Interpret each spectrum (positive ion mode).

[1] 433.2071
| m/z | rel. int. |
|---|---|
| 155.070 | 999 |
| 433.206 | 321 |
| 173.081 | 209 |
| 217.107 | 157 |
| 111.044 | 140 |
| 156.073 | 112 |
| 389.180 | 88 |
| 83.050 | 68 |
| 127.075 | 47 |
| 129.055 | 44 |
[M+H]+ of C20H32O10; best candidate, uncertain: 1,4,7,14,17,20-hexaoxacyclohexacosane-8,13,21,26-tetrone, O=C1CCCCC(=O)OCCOCCOC(=O)CCCCC(=O)OCCOCCO1. Likely class: Carboxylic acids and derivatives. (p = 0.67). tR 187 s.
Chance of each structure for C20H32O10 [M+H]+: 67% 1,4,7,14,17,20-hexaoxacyclohexacosane-8,13,21,26-tetrone, O=C1CCCCC(=O)OCCOCCOC(=O)CCCCC(=O)OCCOCCO1 | 33% not listed
Assigned peaks: 83.050: C5H7O+ | 111.044: C6H7O2+ | 127.075: C7H11O2+ | 129.055: C6H9O3+ | 155.070: C8H11O3+ | 173.081: C8H13O4+ | 217.107: C10H17O5+ | 389.180: C18H29O9+ (loss of C2H4O) | 433.206: C20H33O10+ (precursor)

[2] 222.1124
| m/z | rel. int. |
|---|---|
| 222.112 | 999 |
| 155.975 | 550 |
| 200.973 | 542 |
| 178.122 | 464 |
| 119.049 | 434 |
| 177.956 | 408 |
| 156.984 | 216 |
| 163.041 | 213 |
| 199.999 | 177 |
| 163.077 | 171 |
Ion formula C12H16NO3+; adduct and structure open. tR 187 s.

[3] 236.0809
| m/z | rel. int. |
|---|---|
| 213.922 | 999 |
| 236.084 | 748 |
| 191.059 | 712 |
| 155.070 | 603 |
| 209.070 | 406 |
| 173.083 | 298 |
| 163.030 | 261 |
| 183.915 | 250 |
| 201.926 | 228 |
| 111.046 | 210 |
Losses from the precursor: HCN to 209.070, CH3NO to 191.059. By mass alone: 111.046 C6H7O2+. Formula: undetermined. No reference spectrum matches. tR 188 s.

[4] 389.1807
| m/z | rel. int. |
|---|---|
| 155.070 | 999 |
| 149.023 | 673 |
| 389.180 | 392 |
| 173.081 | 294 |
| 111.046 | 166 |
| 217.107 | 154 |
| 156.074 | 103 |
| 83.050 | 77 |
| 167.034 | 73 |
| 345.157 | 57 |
[M+H]+ of C18H28O9; best candidate, uncertain: 1,4,7,14,17-pentaoxacyclotricosane-8,13,18,23-tetrone, O=C1CCCCC(=O)OCCOC(=O)CCCCC(=O)OCCOCCO1. (p = 0.65). tR 190 s.
Chance of each structure for C18H28O9 [M+H]+: 65% 1,4,7,14,17-pentaoxacyclotricosane-8,13,18,23-tetrone, O=C1CCCCC(=O)OCCOC(=O)CCCCC(=O)OCCOCCO1 | 35% not listed
Assigned peaks: 83.050: C5H7O+ | 111.046: C6H7O2+ | 149.023: C8H5O3+ | 155.070: C8H11O3+ | 167.034: C8H7O4+ | 173.081: C8H13O4+ | 217.107: C10H17O5+ | 345.157: C16H25O8+ (loss of C2H4O) | 389.180: C18H29O9+ (precursor)

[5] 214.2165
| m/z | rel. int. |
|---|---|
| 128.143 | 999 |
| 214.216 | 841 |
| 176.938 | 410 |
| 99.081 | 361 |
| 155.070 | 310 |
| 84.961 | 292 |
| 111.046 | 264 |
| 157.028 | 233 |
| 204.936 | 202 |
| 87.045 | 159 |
Ion C13H28NO+, likely [M+H]+ of C13H27NO; structure open. Some main peaks are unassigned, so the spectrum may be mixed. tR 190 s.

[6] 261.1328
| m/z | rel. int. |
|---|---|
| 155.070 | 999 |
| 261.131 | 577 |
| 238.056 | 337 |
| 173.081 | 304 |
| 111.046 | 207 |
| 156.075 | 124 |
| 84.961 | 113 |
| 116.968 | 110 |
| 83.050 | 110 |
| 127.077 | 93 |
Likely magnesium adduct ion: MgC12H19N3O2+. (p = 0.65). tR 192 s.

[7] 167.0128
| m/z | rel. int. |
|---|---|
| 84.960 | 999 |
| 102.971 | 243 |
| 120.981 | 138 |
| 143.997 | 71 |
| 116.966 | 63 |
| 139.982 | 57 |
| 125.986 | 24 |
Likely inorganic or metal-containing ion. (p = 0.80). tR 193 s.

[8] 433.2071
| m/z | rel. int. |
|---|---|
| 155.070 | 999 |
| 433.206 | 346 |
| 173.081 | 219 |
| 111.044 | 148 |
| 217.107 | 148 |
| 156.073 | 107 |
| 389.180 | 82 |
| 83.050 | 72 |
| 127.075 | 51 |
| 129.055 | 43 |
[M+H]+ of C20H32O10; best candidate, uncertain: 1,4,7,14,17,20-hexaoxacyclohexacosane-8,13,21,26-tetrone, O=C1CCCCC(=O)OCCOCCOC(=O)CCCCC(=O)OCCOCCO1. Likely class: Carboxylic acids and derivatives. (p = 0.67). tR 193 s.
Chance of each structure for C20H32O10 [M+H]+: 67% 1,4,7,14,17,20-hexaoxacyclohexacosane-8,13,21,26-tetrone, O=C1CCCCC(=O)OCCOCCOC(=O)CCCCC(=O)OCCOCCO1 | 33% not listed
Assigned peaks: 83.050: C5H7O+ | 111.044: C6H7O2+ | 127.075: C7H11O2+ | 129.055: C6H9O3+ | 155.070: C8H11O3+ | 173.081: C8H13O4+ | 217.107: C10H17O5+ | 389.180: C18H29O9+ (loss of C2H4O) | 433.206: C20H33O10+ (precursor)

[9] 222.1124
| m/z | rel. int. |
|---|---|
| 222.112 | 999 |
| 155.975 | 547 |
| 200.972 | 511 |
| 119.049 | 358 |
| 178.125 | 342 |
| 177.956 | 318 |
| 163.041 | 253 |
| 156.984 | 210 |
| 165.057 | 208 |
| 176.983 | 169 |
Ion formula C12H16NO3+; adduct and structure open. tR 194 s.

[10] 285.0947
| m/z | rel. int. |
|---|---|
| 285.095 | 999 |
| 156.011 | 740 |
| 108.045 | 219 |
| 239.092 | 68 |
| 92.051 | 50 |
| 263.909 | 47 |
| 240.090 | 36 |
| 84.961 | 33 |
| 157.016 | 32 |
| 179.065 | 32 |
Best ion formula, uncertain: C11H18NaO7+. Another ion of the same compound would help confirm this. tR 194 s.

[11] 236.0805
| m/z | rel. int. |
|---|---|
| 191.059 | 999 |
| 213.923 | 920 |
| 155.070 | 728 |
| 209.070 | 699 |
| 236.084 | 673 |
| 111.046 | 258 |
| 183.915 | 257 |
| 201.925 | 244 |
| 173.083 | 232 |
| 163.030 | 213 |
Losses from the precursor: HCN to 209.070, CH3NO to 191.059. By mass alone: 111.046 C6H7O2+. Formula: undetermined. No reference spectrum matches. tR 195 s.

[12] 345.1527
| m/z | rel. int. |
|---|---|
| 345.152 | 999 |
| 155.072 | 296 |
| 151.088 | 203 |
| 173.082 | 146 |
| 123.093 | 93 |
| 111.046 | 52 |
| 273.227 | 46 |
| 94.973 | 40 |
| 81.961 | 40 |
By mass alone: 123.093 C7H11N2+, 111.046 C6H7O2+. Formula: undetermined. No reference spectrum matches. tR 195 s.

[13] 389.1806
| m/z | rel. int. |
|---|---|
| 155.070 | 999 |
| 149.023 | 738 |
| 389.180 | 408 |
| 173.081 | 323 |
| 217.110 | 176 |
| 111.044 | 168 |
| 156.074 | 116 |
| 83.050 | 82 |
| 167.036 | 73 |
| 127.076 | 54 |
[M+H]+ of C18H28O9; best candidate, uncertain: 1,4,7,14,17-pentaoxacyclotricosane-8,13,18,23-tetrone, O=C1CCCCC(=O)OCCOC(=O)CCCCC(=O)OCCOCCO1. (p = 0.65). tR 196 s.
Chance of each structure for C18H28O9 [M+H]+: 65% 1,4,7,14,17-pentaoxacyclotricosane-8,13,18,23-tetrone, O=C1CCCCC(=O)OCCOC(=O)CCCCC(=O)OCCOCCO1 | 35% not listed
Assigned peaks: 83.050: C5H7O+ | 111.044: C6H7O2+ | 127.076: C7H11O2+ | 149.023: C8H5O3+ | 155.070: C8H11O3+ | 167.036: C8H7O4+ | 173.081: C8H13O4+ | 389.180: C18H29O9+ (precursor)

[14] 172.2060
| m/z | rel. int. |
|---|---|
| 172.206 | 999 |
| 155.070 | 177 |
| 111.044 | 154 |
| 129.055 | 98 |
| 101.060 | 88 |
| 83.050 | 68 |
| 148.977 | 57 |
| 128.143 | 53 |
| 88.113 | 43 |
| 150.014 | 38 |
Best ion formula, uncertain: C11H26N+. This spectrum alone may not be enough to confirm it. tR 197 s.

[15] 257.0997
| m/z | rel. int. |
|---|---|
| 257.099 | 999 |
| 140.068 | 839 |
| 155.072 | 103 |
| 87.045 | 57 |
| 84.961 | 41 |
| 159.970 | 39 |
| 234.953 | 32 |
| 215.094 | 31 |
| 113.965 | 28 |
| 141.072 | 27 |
Best ion formula, uncertain: C10H18NaO6+. Another ion of the same compound would help confirm this. tR 197 s.

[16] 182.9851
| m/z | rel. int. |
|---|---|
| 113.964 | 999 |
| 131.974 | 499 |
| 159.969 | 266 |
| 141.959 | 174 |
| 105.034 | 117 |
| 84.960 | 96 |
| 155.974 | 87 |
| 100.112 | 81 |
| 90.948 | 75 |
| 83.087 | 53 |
Likely inorganic or metal-containing ion. (p = 0.80). tR 197 s.

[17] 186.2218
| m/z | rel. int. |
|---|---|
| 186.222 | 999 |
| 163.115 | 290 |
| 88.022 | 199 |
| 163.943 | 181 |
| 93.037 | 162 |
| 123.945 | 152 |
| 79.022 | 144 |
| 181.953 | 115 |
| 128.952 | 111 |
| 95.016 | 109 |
Best ion formula, uncertain: C12H28N+. Possibly formed in the source. Some main peaks are unassigned, so the spectrum may be mixed. tR 198 s.

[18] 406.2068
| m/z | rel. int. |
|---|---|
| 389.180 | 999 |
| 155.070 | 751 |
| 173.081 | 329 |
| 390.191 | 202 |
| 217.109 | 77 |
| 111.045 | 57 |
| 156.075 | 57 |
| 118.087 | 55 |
[M+NH4]+ of C18H28O9; a weak lead is 1,4,7,14,17-pentaoxacyclotricosane-8,13,18,23-tetrone, O=C1CCCCC(=O)OCCOC(=O)CCCCC(=O)OCCOCCO1 or something close to it. Likely class: Carboxylic acids and derivatives. (p = 0.53). tR 198 s.
Chance of each structure for C18H28O9 [M+NH4]+: 38% 1,4,7,14,17-pentaoxacyclotricosane-8,13,18,23-tetrone, O=C1CCCCC(=O)OCCOC(=O)CCCCC(=O)OCCOCCO1 | 62% not listed
Assigned peaks: 111.045: C6H7O2+ | 155.070: C8H11O3+ | 173.081: C8H13O4+ | 217.109: C10H17O5+ | 389.180: C18H29O9+ (loss of NH3)

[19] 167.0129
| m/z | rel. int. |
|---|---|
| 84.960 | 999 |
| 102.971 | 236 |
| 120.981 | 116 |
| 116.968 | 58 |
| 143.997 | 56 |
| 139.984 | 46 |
Likely inorganic or metal-containing ion. (p = 0.80). tR 199 s.

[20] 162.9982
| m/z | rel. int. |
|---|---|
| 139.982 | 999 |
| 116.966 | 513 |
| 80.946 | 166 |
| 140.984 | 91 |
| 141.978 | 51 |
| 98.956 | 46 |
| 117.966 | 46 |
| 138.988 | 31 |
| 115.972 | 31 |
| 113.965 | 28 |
Likely inorganic or metal-containing ion. (p = 0.80). tR 199 s.

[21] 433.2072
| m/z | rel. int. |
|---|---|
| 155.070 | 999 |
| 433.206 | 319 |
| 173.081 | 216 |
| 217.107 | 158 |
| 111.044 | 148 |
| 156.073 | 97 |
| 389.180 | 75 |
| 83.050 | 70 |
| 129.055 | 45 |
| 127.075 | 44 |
[M+H]+ of C20H32O10; best candidate, uncertain: 1,4,7,14,17,20-hexaoxacyclohexacosane-8,13,21,26-tetrone, O=C1CCCCC(=O)OCCOCCOC(=O)CCCCC(=O)OCCOCCO1. Likely class: Carboxylic acids and derivatives. (p = 0.67). tR 199 s.
Chance of each structure for C20H32O10 [M+H]+: 67% 1,4,7,14,17,20-hexaoxacyclohexacosane-8,13,21,26-tetrone, O=C1CCCCC(=O)OCCOCCOC(=O)CCCCC(=O)OCCOCCO1 | 33% not listed
Assigned peaks: 83.050: C5H7O+ | 111.044: C6H7O2+ | 127.075: C7H11O2+ | 129.055: C6H9O3+ | 155.070: C8H11O3+ | 173.081: C8H13O4+ | 217.107: C10H17O5+ | 389.180: C18H29O9+ (loss of C2H4O) | 433.206: C20H33O10+ (precursor)

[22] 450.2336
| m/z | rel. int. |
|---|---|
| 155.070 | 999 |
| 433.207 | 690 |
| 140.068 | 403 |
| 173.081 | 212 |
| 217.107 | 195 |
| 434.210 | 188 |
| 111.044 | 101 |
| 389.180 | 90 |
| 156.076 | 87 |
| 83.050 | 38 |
Likely 1,4,7,14,17,20-hexaoxacyclohexacosane-8,13,21,26-tetrone, O=C1CCCCC(=O)OCCOCCOC(=O)CCCCC(=O)OCCOCCO1 (C20H32O10, [M+NH4]+). Likely class: Carboxylic acids and derivatives. (p = 0.73). tR 200 s.
Chance of each structure for C20H32O10 [M+NH4]+: 73% 1,4,7,14,17,20-hexaoxacyclohexacosane-8,13,21,26-tetrone, O=C1CCCCC(=O)OCCOCCOC(=O)CCCCC(=O)OCCOCCO1 | 27% not listed
Assigned peaks: 111.044: C6H7O2+ | 155.070: C8H11O3+ | 173.081: C8H13O4+ | 217.107: C10H17O5+ | 389.180: C18H29O9+ (loss of C2H7NO) | 433.207: C20H33O10+ (loss of NH3)

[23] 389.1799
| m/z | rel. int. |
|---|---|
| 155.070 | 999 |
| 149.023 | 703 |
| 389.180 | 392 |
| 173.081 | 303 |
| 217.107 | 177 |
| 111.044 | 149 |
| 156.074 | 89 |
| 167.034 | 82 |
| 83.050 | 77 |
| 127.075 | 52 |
[M+H]+ of C18H28O9; best candidate, uncertain: 1,4,7,14,17-pentaoxacyclotricosane-8,13,18,23-tetrone, O=C1CCCCC(=O)OCCOC(=O)CCCCC(=O)OCCOCCO1. (p = 0.65). tR 202 s.
Chance of each structure for C18H28O9 [M+H]+: 65% 1,4,7,14,17-pentaoxacyclotricosane-8,13,18,23-tetrone, O=C1CCCCC(=O)OCCOC(=O)CCCCC(=O)OCCOCCO1 | 35% not listed
Assigned peaks: 83.050: C5H7O+ | 111.044: C6H7O2+ | 127.075: C7H11O2+ | 149.023: C8H5O3+ | 155.070: C8H11O3+ | 167.034: C8H7O4+ | 173.081: C8H13O4+ | 217.107: C10H17O5+ | 389.180: C18H29O9+ (precursor)

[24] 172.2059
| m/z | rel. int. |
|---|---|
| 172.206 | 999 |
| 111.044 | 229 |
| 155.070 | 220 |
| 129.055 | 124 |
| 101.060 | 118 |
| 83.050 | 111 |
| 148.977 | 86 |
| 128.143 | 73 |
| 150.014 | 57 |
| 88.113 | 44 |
Best ion formula, uncertain: C11H26N+. This spectrum alone may not be enough to confirm it. tR 202 s.

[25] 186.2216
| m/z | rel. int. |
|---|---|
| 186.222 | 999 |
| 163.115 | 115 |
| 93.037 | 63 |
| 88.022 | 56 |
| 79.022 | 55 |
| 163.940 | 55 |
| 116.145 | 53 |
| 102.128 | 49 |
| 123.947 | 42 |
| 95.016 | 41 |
Best ion formula, uncertain: C12H28N+. This spectrum alone may not be enough to confirm it. tR 203 s.

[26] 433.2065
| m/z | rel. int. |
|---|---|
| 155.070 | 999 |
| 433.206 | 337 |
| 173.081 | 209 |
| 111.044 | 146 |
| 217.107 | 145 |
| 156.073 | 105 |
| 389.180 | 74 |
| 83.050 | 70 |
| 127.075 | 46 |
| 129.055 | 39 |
[M+H]+ of C20H32O10; best candidate, uncertain: 1,4,7,14,17,20-hexaoxacyclohexacosane-8,13,21,26-tetrone, O=C1CCCCC(=O)OCCOCCOC(=O)CCCCC(=O)OCCOCCO1. Likely class: Carboxylic acids and derivatives. (p = 0.67). tR 205 s.
Chance of each structure for C20H32O10 [M+H]+: 67% 1,4,7,14,17,20-hexaoxacyclohexacosane-8,13,21,26-tetrone, O=C1CCCCC(=O)OCCOCCOC(=O)CCCCC(=O)OCCOCCO1 | 33% not listed
Assigned peaks: 83.050: C5H7O+ | 111.044: C6H7O2+ | 127.075: C7H11O2+ | 155.070: C8H11O3+ | 173.081: C8H13O4+ | 217.107: C10H17O5+ | 389.180: C18H29O9+ (loss of C2H4O) | 433.206: C20H33O10+ (precursor)

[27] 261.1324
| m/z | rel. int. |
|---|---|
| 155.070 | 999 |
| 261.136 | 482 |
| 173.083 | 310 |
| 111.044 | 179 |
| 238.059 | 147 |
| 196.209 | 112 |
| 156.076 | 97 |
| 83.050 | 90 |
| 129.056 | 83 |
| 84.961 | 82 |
Likely magnesium adduct ion: MgC12H19N3O2+. (p = 0.65). tR 205 s.

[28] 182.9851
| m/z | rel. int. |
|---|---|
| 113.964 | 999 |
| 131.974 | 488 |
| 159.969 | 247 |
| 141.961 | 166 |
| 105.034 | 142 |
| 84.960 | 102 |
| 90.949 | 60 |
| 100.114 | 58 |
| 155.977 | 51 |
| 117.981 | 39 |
Likely inorganic or metal-containing ion. (p = 0.80). tR 206 s.

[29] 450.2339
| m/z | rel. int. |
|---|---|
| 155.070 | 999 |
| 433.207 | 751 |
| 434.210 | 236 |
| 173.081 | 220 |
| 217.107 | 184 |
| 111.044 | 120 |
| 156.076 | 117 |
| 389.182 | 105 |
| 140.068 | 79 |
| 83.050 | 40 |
Likely 1,4,7,14,17,20-hexaoxacyclohexacosane-8,13,21,26-tetrone, O=C1CCCCC(=O)OCCOCCOC(=O)CCCCC(=O)OCCOCCO1 (C20H32O10, [M+NH4]+). Likely class: Carboxylic acids and derivatives. (p = 0.74). tR 206 s.
Chance of each structure for C20H32O10 [M+NH4]+: 74% 1,4,7,14,17,20-hexaoxacyclohexacosane-8,13,21,26-tetrone, O=C1CCCCC(=O)OCCOCCOC(=O)CCCCC(=O)OCCOCCO1 | 26% not listed
Assigned peaks: 83.050: C5H7O+ | 111.044: C6H7O2+ | 155.070: C8H11O3+ | 173.081: C8H13O4+ | 217.107: C10H17O5+ | 389.182: C18H29O9+ (loss of C2H7NO) | 433.207: C20H33O10+ (loss of NH3)

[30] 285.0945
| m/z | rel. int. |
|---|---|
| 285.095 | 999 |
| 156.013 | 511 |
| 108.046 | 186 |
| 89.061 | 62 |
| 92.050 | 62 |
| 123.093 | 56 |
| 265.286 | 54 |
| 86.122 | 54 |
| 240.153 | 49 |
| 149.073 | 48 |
Best ion formula, uncertain: C11H18NaO7+. Another ion of the same compound would help confirm this. tR 206 s.

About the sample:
MS platform: Q Exactive
Preparation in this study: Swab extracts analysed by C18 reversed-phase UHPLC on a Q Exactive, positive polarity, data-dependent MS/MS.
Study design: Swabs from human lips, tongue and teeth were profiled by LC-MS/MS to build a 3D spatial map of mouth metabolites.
Method: C18 RP-UHPLC, Q Exactive, positive mode
Run type: standard
Dataset: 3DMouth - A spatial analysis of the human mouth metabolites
